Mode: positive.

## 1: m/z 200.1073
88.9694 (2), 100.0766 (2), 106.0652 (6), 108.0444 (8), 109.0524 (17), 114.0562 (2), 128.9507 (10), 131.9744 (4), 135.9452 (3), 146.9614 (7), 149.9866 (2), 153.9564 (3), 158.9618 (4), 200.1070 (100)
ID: Ion formula C13H14NO+; adduct and structure open. A better scan would help confirm this. Retention time: 259 s.

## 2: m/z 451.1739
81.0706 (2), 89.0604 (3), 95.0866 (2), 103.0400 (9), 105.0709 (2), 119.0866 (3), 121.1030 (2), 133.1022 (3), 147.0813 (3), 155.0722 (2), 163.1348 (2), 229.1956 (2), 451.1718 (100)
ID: Ion formula probably C24H28NaO7+. A better scan would help confirm this. Confidence 0.89. Retention time: 261 s.

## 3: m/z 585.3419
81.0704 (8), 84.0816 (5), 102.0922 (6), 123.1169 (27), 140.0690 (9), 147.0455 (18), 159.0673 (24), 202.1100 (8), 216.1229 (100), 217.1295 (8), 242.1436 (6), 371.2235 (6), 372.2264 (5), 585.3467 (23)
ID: Fragments: 216.1229 C10H18NO4+, 123.1169 C9H15+, 81.0704 C6H9+. Ion formula probably C29H49N2O10+. Confidence 0.58. Retention time: 262 s.

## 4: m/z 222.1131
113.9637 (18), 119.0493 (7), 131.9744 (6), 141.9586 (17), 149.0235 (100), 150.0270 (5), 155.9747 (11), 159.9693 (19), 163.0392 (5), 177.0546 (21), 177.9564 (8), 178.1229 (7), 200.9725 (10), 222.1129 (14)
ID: Ion formula probably C12H16NO3+. A better scan would help confirm this. Confidence 0.86. Retention time: 263 s.

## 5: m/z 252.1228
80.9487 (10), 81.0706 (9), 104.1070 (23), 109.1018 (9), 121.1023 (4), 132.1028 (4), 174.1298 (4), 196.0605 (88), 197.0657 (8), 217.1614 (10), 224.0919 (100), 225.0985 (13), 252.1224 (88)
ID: Main product ions: 224.0919 C11H14NO4+, 196.0605 C9H10NO4+. [M+H]+ of C13H17NO4, probably CCOC(=O)c1cc(C(=O)OCC)c(C)nc1C. Confidence 0.73. Retention time: 263 s.
Chance of each structure for C13H17NO4 [M+H]+: 73% CCOC(=O)c1cc(C(=O)OCC)c(C)nc1C | 27% not listed

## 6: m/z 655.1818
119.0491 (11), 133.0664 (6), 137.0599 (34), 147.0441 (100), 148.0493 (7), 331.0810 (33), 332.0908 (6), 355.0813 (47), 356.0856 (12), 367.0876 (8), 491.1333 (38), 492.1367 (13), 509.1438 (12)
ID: Fragments: 355.0813 C19H15O7+, 147.0441 C9H7O2+. Ion C36H31O12+, likely [M+H]+ of C36H30O12; structure open. Confidence 0.72. Retention time: 264 s.

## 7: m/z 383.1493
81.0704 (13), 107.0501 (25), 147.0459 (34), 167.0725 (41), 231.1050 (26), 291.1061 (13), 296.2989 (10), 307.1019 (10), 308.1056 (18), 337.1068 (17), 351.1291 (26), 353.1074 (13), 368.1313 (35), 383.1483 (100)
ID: Ion formula C22H23O6+; adduct and structure open. A better scan would help confirm this. Some main peaks are unassigned, so the spectrum may be mixed. Retention time: 264 s.

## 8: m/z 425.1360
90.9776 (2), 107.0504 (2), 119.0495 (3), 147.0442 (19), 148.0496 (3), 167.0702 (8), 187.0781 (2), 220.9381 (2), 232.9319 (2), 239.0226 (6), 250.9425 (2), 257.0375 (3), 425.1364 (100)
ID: Ranked ion formulas (unconfirmed): C17H26N2NaO7S+ (70% of fragment height). Retention time: 265 s.

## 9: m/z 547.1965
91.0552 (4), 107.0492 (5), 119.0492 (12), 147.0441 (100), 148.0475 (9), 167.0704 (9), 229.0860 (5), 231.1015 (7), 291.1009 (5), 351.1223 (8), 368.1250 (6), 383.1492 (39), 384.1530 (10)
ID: Assigned ions: 383.1492 C22H23O6+, 147.0441 C9H7O2+. Ion C31H31O9+, likely [M+H]+ of C31H30O9; structure open. Confidence 0.75. Retention time: 267 s.

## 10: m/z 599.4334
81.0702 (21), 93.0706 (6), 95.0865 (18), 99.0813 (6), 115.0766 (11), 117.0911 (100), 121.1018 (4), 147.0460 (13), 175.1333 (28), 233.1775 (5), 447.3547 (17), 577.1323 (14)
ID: Low-mass fragments fit 117.0911 C6H13O2+, 81.0702 C6H9+. Retention time: 267 s.

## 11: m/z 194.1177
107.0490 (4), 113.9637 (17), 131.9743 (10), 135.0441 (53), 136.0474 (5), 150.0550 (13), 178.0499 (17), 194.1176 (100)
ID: Peaks explained: 150.0550 C8H8NO2+, 135.0441 C8H7O2+, 107.0490 C7H7O+. Ion C11H16NO2+, likely [M+H]+ of C11H15NO2; structure open. Confidence 0.74. Retention time: 268 s.

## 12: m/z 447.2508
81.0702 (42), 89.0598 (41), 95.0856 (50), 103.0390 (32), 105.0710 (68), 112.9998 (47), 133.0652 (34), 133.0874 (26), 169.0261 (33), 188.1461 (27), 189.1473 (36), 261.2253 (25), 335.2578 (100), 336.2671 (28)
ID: Fragment formulas: 335.2578 C21H35O3+, 112.9998 CH6O4P+, 95.0856 C7H11+. Ion formula probably C22H40O7P+. Confidence 0.54. Retention time: 269 s.
Chance of each structure for C22H39O7P [M+H]+: 17% CCC=CCC=CCC=CCCCCCCCC(=O)OCC(O)COP(=O)(O)OC (in silico) | 83% not listed

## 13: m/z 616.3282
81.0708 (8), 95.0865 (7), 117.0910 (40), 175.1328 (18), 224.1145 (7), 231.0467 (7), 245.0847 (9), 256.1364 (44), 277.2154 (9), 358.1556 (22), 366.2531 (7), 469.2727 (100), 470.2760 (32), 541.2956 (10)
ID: Neutral losses: C2H5NO2 to 541.2956. Low-mass fragments fit 117.0910 C6H13O2+. Retention time: 270 s.

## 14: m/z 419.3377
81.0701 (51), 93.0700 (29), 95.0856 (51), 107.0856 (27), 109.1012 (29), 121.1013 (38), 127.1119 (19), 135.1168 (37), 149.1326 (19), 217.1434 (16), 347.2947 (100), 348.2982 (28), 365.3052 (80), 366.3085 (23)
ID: Ranked ion formulas (unconfirmed): C23H47O6+ (91% of fragment height). Top candidate: [M+H]+ of C23H46O6. If C23H47O6+: main product ions: 365.3052 C23H41O3+, 347.2947 C23H39O2+, 95.0856 C7H11+, 81.0701 C6H9+. Neutral losses: 3 H2O to 365.3052. Retention time: 270 s.

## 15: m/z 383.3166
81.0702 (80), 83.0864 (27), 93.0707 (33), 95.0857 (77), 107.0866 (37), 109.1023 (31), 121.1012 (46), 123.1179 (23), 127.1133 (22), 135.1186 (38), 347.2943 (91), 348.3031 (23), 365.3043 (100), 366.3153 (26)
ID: Ion formula probably C23H43O4+. Another ion of the same compound would help confirm this. Confidence 0.64. Retention time: 271 s.

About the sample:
Organism: Zea mays
Mass spectrometer: Q-Exactive
Preparation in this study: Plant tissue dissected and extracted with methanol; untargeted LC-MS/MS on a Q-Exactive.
Treatment: untreated control
Material: corn plant tissue
Extract: methanol
Dataset: Corn-Bacillus Interaction V
